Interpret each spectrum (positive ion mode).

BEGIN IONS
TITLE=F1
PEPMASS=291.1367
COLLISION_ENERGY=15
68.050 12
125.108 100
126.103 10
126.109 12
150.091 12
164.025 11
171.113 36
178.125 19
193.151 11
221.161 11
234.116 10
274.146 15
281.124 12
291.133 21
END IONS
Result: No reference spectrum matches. Formula candidates: C12H23N2O4S+ (score 0.14, explains 70%). Low-mass fragments fit 125.108 C7H13N2+, 68.050 C4H6N+. Retention 15.5 min.

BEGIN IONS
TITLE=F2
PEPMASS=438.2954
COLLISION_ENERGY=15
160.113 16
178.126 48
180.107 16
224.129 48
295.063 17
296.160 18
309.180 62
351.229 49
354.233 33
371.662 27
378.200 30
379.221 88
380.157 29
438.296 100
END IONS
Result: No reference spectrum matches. Formula: undetermined. Precursor loses C3H9N to 379.221. Retention 15.6 min.

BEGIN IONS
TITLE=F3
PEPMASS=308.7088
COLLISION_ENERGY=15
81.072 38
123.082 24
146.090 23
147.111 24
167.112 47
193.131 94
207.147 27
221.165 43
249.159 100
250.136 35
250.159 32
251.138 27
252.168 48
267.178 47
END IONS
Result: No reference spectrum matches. Formula: undetermined. The spectrum may be mixed. Retention 15.5 min.

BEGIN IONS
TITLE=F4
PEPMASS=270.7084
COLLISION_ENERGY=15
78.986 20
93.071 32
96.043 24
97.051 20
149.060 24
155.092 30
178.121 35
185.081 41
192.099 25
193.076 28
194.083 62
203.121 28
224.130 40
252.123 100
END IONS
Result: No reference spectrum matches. Formula: undetermined. Retention 15.6 min.

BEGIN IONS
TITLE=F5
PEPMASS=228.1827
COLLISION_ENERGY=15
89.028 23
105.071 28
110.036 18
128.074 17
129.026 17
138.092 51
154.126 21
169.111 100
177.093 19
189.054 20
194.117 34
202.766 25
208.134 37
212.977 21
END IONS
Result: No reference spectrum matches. Formula: undetermined. Precursor loses C3H9N to 169.111. The spectrum may be mixed. Retention 15.6 min.

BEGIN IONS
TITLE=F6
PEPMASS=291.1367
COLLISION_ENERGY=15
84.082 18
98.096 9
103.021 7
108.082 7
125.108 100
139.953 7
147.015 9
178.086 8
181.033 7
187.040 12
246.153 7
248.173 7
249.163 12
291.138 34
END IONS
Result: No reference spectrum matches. Formula: undetermined. Low-mass fragments fit 125.108 C7H13N2+, 108.082 C7H10N+, 98.096 C6H12N+. Retention 15.5 min.

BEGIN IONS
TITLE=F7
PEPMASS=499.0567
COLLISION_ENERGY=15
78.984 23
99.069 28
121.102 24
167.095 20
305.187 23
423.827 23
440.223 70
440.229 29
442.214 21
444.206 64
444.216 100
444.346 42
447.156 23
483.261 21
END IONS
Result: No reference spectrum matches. Formula: undetermined. Low-mass fragments fit 121.102 C9H13+. Retention 15.5 min.

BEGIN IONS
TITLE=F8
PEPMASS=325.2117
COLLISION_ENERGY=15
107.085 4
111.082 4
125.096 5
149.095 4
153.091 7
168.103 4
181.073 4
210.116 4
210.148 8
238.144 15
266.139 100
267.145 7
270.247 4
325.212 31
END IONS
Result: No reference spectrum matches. Formula candidates: C17H29N2O4+ (score 0.47, explains 85%). Precursor loses C3H9N to 266.139. Retention 15.6 min.

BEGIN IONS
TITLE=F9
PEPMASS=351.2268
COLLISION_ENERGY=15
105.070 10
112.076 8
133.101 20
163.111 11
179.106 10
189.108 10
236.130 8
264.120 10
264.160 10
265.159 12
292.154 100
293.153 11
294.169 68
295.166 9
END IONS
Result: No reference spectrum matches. Formula candidates: C19H31N2O4+ (score 0.50, explains 87%). Precursor loses C3H9N to 292.154. Retention 15.6 min.

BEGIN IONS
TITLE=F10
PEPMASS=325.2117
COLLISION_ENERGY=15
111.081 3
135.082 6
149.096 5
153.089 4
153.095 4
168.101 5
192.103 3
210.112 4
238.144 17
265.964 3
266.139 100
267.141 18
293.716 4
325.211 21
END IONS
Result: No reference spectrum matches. Formula candidates: C17H29N2O4+ (score 0.42, explains 56%). Precursor loses C3H9N to 266.139. Retention 15.6 min.

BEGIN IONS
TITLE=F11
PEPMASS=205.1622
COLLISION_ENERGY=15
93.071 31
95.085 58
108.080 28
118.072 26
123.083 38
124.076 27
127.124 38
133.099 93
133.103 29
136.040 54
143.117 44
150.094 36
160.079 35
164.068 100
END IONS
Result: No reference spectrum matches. Formula: undetermined. Retention 15.5 min.

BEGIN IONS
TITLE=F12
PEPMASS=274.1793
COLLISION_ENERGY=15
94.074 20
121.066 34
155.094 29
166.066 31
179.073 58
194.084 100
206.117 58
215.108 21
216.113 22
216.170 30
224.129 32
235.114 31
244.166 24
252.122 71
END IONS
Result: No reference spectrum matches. Formula: undetermined. Precursor loses CH2O to 244.166, C5H8 to 206.117. Retention 15.5 min.

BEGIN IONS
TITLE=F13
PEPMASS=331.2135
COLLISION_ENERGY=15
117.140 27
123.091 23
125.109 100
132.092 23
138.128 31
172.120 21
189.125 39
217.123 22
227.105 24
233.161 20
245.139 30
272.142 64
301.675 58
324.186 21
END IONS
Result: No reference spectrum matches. Formula: undetermined. Low-mass fragments fit 138.128 C9H16N+, 117.140 C6H17N2+. Retention 15.6 min.

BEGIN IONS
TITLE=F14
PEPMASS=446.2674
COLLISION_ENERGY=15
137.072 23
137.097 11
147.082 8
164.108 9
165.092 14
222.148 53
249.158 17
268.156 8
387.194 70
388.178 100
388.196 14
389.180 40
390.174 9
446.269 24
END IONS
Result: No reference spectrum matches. Formula: undetermined. Precursor loses C3H9N to 387.194. Retention 15.6 min.

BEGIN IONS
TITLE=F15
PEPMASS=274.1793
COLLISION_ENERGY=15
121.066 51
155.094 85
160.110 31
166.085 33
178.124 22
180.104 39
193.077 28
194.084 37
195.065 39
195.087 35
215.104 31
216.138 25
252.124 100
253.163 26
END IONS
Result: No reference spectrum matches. Formula: undetermined. Precursor loses C3H9N to 215.104. Retention 15.5 min.

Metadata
Instrument: Waters SYNAPT G2-S
